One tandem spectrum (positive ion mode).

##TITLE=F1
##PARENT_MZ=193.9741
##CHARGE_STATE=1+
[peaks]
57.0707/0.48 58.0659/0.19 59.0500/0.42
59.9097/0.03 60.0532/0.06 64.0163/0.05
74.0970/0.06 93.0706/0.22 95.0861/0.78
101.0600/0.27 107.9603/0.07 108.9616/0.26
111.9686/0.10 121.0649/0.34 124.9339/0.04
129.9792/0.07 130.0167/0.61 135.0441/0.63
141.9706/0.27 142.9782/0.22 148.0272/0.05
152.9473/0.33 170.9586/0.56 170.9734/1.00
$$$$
No confident match or formula. Eluted at 20.1 min.

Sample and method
Organism or sample type: Piper auritum
MS platform: Q Exactive
Sample metadata: material: stem
Project: Chemotyping of leaf and stem of 5 species of the genus Piper
